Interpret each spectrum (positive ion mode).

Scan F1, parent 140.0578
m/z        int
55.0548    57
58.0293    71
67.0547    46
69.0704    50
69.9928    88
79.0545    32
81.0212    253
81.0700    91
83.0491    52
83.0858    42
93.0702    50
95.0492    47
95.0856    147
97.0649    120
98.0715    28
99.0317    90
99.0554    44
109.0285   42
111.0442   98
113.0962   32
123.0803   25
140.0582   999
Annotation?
By mass alone: 99.0554 C4H7N2O+, 67.0547 C5H7+. It comes off at 24 s.

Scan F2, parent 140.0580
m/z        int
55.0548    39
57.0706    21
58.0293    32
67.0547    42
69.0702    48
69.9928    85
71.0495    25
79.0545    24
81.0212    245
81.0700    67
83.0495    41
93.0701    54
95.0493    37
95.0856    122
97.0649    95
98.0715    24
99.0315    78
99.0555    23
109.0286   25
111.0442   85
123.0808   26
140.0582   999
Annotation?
By mass alone: 99.0555 C4H7N2O+, 83.0495 C5H7O+, 79.0545 C6H7+, 71.0495 C4H7O+, 67.0547 C5H7+. It comes off at 3 s.

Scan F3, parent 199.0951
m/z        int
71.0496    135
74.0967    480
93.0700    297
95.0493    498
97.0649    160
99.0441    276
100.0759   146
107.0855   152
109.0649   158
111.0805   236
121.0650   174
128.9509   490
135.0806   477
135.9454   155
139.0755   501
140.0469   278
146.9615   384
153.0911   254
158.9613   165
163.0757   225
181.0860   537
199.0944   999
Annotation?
Precursor loses H2O to 181.0860. By mass alone: 107.0855 C8H11+, 93.0700 C7H9+, 71.0496 C4H7O+. It comes off at 36 s.

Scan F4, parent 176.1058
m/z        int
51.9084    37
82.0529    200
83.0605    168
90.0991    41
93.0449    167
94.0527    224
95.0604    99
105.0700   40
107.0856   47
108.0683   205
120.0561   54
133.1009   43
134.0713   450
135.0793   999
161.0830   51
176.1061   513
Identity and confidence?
No annotation. It comes off at 17 s.

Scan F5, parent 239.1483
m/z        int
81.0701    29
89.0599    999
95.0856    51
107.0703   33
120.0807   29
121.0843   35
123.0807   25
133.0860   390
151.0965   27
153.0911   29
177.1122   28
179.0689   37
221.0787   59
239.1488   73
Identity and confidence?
Assigned ions: 95.0856 C7H11+, 89.0599 C4H9O2+. [M+H]+ of C10H22O6, probably pentaethylene glycol, OCCOCCOCCOCCOCCO. Likely class: Organooxygen compounds. Estimated probability 0.87. It comes off at 43 s.
Possible structures for C10H22O6 [M+H]+ (probability): 0.87 pentaethylene glycol, OCCOCCOCCOCCOCCO; 0.13 something else

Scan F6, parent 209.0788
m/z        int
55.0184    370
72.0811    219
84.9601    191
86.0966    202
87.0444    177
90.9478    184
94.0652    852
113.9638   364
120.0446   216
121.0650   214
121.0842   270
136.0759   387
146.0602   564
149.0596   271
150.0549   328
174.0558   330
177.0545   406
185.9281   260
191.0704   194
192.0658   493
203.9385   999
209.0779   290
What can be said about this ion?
By mass alone: 87.0444 C4H7O2+, 72.0811 C4H10N+, 55.0184 C3H3O+. It comes off at 32 s.

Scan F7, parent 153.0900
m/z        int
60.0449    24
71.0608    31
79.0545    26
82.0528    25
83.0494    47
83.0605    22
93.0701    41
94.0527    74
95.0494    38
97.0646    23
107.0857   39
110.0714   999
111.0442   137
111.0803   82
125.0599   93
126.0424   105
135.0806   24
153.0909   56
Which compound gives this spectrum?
Main product ions: 125.0599 C7H9O2+, 111.0803 C7H11O+, 111.0442 C6H7O2+. C9H13O2+; most likely C9H12O2 as [M+H]+. No structure assigned. It comes off at 14 s.

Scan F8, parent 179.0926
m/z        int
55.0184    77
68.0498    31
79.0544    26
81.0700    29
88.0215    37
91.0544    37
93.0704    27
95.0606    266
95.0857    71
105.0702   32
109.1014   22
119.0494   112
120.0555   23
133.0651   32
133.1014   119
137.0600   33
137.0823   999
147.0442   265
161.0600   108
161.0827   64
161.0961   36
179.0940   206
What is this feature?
C8H11N4O+; most likely C8H10N4O as [M+H]+. No structure assigned. A better scan would help confirm this. Estimated probability 0.85. It comes off at 4 s.

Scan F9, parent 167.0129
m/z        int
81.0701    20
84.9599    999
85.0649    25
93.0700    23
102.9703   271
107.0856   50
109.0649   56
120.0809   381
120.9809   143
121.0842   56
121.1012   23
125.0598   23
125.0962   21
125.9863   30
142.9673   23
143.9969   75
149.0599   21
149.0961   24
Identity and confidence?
Likely calcium adduct ion: CaC5H7N2O2+. A better scan would help confirm this. Estimated probability 0.84. It comes off at 40 s.

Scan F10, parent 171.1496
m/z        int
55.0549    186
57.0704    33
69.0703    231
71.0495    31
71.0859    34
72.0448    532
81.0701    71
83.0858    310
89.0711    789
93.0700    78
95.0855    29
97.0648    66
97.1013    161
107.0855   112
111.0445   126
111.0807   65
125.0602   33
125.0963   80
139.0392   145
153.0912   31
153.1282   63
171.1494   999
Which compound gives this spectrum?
Assigned ions: 97.1013 C7H13+, 89.0711 C3H9N2O+, 83.0858 C6H11+, 72.0448 C3H6NO+, 69.0703 C5H9+, 55.0549 C4H7+. Tentatively 3-Cyclohexyl-1,1-dimethylurea, CN(C)C(=O)NC1CCCCC1 (C9H18N2O, [M+H]+). Estimated probability 0.59. It comes off at 3 s.
Possible structures for C9H18N2O [M+H]+ (probability): 0.59 3-Cyclohexyl-1,1-dimethylurea, CN(C)C(=O)NC1CCCCC1; 0.41 something else

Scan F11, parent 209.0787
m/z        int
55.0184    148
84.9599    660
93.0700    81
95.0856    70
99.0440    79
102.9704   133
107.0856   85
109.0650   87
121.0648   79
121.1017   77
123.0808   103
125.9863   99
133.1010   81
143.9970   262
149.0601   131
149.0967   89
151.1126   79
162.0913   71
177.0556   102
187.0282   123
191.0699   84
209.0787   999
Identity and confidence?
Ion formula C9H14NaO4+; adduct and structure open. Another ion of the same compound would help confirm this. It comes off at 43 s.

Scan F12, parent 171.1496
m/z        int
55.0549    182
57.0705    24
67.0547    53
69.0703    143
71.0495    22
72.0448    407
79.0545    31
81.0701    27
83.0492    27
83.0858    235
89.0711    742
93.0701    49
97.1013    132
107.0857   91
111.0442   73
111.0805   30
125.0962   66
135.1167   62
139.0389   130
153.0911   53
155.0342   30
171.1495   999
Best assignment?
Assigned ions: 89.0711 C3H9N2O+, 72.0448 C3H6NO+. [M+H]+ of C9H18N2O; a weak lead is 3-Cyclohexyl-1,1-dimethylurea, CN(C)C(=O)NC1CCCCC1 or something close to it. Estimated probability 0.53. It comes off at 24 s.
Possible structures for C9H18N2O [M+H]+ (probability): 0.30 3-Cyclohexyl-1,1-dimethylurea, CN(C)C(=O)NC1CCCCC1; 0.70 something else

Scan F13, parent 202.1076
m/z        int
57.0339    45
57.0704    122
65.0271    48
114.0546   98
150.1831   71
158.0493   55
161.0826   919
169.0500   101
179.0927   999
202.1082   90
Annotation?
Fragments: 161.0826 C8H9N4+, 57.0704 C4H9+. Ion formula C10H12N5+; adduct and structure open. Some main peaks are unassigned, so the spectrum may be mixed. It comes off at 30 s.

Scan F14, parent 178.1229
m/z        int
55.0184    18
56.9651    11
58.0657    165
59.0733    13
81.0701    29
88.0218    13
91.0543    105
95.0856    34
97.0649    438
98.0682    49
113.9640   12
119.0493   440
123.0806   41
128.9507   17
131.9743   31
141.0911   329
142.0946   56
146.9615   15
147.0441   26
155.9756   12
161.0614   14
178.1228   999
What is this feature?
Tentatively trimethyl(phenacyl)azanium, C[N+](C)(C)CC(=O)c1ccccc1 (C11H16NO, [M]+). Estimated probability 0.69. It comes off at 45 s.
Possible structures for C11H16NO [M]+ (probability): 0.69 trimethyl(phenacyl)azanium, C[N+](C)(C)CC(=O)c1ccccc1; 0.31 something else

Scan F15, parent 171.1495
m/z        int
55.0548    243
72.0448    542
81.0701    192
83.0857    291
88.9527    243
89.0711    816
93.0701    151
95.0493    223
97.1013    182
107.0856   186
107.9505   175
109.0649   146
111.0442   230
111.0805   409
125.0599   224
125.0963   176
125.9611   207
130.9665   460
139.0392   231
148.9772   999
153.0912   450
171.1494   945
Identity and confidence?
C9H19N2O+; most likely C9H18N2O as [M+H]+. No structure assigned. A better scan would help confirm this. Estimated probability 0.82. It comes off at 38 s.
Possible structures for C9H18N2O [M+H]+ (probability): 0.19 3-Cyclohexyl-1,1-dimethylurea, CN(C)C(=O)NC1CCCCC1; 0.81 something else

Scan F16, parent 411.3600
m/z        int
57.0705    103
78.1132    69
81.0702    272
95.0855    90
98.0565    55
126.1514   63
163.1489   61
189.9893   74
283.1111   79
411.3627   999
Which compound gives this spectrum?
Ion formula probably C29H47O+. A better scan would help confirm this. Estimated probability 0.90. It comes off at 8 s.
Possible structures for C29H46O [M+H]+ (probability): 0.34 Stigmasta-3,5-dien-7-one, CCC(CCC(C)C1CCC2C3C(=O)C=C4C=CCCC4(C)C3CCC12C)C(C)C; 0.05 CCC(C=CC(C)C1CCC2C3CC(=O)C4=CCCCC4(C)C3CCC12C)C(C)C; 0.04 C=C1C(=O)CC2CCC3(C)C4CCC5(C)C(C(C)CCCC(C)C)CCC5C4CC123; 0.57 something else

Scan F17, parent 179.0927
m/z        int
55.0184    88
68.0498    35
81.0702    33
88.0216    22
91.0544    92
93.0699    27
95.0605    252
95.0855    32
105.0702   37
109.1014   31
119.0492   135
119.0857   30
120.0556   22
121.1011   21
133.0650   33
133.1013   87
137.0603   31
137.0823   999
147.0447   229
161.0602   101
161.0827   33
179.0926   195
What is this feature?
C8H11N4O+; most likely C8H10N4O as [M+H]+. No structure assigned. A better scan would help confirm this. Estimated probability 0.85. It comes off at 26 s.

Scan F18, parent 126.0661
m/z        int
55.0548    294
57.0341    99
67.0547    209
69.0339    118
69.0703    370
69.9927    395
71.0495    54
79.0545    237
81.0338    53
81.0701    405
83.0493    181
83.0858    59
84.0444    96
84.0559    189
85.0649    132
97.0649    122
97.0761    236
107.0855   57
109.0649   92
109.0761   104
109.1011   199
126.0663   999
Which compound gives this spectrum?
Ion formula C5H8N3O+; adduct and structure open. A better scan would help confirm this. It comes off at 17 s.

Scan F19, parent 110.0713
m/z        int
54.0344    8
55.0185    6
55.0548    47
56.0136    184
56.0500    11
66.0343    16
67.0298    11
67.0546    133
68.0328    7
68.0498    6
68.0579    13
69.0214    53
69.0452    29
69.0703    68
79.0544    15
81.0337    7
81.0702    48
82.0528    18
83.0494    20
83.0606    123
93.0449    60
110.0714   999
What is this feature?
Fragment formulas: 93.0449 C5H5N2+, 83.0606 C4H7N2+, 55.0548 C4H7+. C5H8N3+; most likely C5H7N3 as [M+H]+. No structure assigned. It comes off at 18 s.

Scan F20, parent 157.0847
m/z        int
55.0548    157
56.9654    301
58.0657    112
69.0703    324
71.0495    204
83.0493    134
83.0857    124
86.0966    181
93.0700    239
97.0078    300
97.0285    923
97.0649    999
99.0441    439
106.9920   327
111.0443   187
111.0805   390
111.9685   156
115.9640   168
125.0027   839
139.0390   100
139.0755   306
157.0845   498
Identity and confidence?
Precursor loses H2O to 139.0755, CH2O2 to 111.0805, C2H4O2 to 97.0649, CH2O2 + H2O to 93.0700. By mass alone: 111.0443 C6H7O2+, 93.0700 C7H9+, 71.0495 C4H7O+, 69.0703 C5H9+, 55.0548 C4H7+. It comes off at 37 s.

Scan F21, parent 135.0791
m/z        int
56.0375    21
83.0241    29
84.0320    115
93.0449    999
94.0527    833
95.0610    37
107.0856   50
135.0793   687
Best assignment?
By mass alone: 107.0856 C8H11+, 93.0449 C5H5N2+. It comes off at 2 s.

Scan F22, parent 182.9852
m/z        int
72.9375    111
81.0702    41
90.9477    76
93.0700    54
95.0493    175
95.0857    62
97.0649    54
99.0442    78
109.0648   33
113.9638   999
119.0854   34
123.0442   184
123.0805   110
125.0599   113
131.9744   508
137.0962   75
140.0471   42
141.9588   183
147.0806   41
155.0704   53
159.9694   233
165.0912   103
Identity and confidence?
Likely iron adduct ion: FeC5H7N2O2+. A better scan would help confirm this. Estimated probability 0.92. It comes off at 45 s.

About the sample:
Species: Homo sapiens
MS platform: Q Exactive
Extract: ethanol-water (9:1)
Material: vagina
Method: C18 positive ESI, Q Exactive
Clinical group: healthy
Dataset: Amerindians UrbanizationGradient
Keywords: feces, urine, skin, urban
